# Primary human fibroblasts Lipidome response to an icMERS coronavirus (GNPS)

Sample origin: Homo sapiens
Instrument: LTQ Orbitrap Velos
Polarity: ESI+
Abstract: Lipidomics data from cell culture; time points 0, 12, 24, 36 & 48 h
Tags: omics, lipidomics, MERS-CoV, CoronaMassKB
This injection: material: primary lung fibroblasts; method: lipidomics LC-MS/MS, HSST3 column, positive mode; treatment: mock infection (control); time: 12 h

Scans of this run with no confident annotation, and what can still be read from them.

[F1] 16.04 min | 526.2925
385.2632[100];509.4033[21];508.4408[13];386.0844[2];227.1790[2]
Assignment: [M+H]+ of C30H35N7O2; probably Almonertinib, C=CC(=O)Nc1cc(Nc2nccc(-c3cn(C4CC4)c4ccccc34)n2)c(OC)cc1N(C)CCN(C)C or a near isomer.
Ranked candidates for C30H35N7O2 [M+H]+: Almonertinib, C=CC(=O)Nc1cc(Nc2nccc(-c3cn(C4CC4)c4ccccc34)n2)c(OC)cc1N(C)CCN(C)C, p=0.48; none of these, p=0.52
Peak formulas, by exact mass: 385.2632 = C27H33N2+

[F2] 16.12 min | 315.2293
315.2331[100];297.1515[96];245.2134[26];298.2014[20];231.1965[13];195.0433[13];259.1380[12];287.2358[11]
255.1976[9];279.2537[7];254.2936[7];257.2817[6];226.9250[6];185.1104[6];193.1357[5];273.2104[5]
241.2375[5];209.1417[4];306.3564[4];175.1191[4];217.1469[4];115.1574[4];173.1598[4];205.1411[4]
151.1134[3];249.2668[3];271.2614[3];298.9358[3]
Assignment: Neutral losses: NH3 to 298.2014, CO to 287.2358. No confident formula. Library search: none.

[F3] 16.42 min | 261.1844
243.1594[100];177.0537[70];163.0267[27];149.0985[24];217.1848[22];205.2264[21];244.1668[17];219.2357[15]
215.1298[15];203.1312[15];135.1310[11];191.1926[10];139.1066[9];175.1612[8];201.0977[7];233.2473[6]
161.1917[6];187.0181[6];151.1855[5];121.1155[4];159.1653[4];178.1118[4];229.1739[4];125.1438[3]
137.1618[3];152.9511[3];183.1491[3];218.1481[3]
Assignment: Best ion formula, uncertain: C17H25O2+. A better scan would help confirm this. Some main peaks are unassigned, so the spectrum may be mixed.

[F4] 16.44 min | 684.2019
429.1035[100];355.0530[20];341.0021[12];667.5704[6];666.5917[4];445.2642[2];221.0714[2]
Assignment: Reads as siloxane background ion. A better scan would help confirm this.

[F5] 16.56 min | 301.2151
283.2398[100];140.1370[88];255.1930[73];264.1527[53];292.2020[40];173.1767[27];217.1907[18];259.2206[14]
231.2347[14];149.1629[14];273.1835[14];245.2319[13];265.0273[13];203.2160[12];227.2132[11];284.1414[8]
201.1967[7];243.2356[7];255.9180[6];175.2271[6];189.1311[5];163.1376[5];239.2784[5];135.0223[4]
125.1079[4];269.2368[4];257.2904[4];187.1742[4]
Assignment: Best ion formula, uncertain: C20H29O2+. A better scan would help confirm this. Some main peaks are unassigned, so the spectrum may be mixed.

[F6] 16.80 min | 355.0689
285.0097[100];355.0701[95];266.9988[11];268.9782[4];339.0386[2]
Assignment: Reads as siloxane background ion.

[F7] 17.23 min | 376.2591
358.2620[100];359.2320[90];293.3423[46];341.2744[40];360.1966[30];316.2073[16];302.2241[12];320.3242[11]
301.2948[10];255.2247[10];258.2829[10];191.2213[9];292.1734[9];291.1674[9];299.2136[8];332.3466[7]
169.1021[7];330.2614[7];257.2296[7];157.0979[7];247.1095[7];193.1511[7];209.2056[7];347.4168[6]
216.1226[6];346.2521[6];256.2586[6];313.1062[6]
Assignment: Best ion formula, uncertain: C21H34N3O3+.

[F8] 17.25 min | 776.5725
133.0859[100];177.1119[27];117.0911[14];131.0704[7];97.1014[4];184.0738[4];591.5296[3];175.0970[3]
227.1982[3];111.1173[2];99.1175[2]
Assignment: [M+NH4]+ of C38H78O14; a weak lead is CCCCCCCCCCCCOCCOCCOCCOCCOCCOCCOCCOCCOCCOCCOCCOCCOCCO or something close to it. Likely class: Organooxygen compounds.
Ranked candidates for C38H78O14 [M+NH4]+: CCCCCCCCCCCCOCCOCCOCCOCCOCCOCCOCCOCCOCCOCCOCCOCCOCCO, p=0.40; none of these, p=0.60
Peak formulas, by exact mass: 97.1014 = C7H13+; 117.0911 = C6H13O2+; 131.0704 = C6H11O3+; 133.0859 = C6H13O3+; 177.1119 = C8H17O4+

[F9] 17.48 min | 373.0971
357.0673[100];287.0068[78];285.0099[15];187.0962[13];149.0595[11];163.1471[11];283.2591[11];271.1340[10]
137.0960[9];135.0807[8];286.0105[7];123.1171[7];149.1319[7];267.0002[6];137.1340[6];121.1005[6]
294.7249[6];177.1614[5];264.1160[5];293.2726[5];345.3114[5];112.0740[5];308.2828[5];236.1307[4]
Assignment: Small ions: 149.1319 C11H17+, 123.1171 C9H15+, 121.1005 C9H13+. No confident formula. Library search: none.

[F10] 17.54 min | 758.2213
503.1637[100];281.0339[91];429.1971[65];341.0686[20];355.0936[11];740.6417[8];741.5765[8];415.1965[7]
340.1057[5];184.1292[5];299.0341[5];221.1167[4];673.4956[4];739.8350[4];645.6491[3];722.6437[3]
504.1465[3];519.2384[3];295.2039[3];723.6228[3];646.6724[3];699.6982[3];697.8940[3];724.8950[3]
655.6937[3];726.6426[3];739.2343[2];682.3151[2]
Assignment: Reads as siloxane background ion. A better scan would help confirm this.

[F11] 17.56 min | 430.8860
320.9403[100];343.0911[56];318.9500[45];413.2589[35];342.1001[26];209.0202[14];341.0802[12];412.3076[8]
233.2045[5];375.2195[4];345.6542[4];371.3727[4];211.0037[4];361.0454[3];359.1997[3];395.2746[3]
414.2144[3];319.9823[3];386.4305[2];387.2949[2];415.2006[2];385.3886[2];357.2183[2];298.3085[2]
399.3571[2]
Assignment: Reads as inorganic or metal-containing ion. A better scan would help confirm this.

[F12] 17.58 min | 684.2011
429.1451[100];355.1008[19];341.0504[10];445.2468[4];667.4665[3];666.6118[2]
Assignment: Reads as siloxane background ion. A better scan would help confirm this.

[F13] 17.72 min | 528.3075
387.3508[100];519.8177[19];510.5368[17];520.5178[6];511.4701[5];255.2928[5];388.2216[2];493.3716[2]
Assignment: Best ion formula, uncertain: C27H47NO7P+. A better scan would help confirm this.
Peak formulas, by exact mass: 387.3508 = C26H45NO+•

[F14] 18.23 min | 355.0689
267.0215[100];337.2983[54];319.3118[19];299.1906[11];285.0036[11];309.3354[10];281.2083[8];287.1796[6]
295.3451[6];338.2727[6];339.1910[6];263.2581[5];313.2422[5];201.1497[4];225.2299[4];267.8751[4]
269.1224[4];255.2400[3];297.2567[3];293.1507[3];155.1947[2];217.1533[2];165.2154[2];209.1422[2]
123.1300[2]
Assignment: Reads as siloxane background ion. A better scan would help confirm this.

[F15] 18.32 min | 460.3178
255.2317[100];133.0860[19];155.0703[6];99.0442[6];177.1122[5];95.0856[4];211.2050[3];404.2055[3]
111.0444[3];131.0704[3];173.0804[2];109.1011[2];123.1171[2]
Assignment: Ranked ion formulas (unconfirmed): C26H42N3O4+ (score 0.19, explains 90%); C24H47NO5P+ (score 0.17, explains 90%). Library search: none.

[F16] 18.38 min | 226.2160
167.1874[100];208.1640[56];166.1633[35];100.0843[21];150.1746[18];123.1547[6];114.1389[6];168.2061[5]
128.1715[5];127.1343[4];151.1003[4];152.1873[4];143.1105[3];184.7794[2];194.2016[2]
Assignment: Best ion formula, uncertain: C14H28NO+. A better scan would help confirm this. Some main peaks are unassigned, so the spectrum may be mixed.

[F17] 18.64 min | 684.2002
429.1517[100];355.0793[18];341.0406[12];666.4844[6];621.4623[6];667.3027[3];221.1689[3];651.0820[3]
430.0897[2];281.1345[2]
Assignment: Reads as siloxane background ion. A better scan would help confirm this.

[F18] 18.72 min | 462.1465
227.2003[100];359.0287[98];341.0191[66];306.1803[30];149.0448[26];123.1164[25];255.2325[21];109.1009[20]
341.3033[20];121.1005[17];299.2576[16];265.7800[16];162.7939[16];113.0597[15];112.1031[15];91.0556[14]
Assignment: Small ions: 123.1164 C9H15+, 121.1005 C9H13+, 109.1009 C8H13+. No confident formula. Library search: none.

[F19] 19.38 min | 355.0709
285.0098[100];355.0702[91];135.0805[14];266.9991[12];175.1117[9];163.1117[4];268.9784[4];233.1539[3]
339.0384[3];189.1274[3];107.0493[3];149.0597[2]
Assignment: Reads as siloxane background ion.
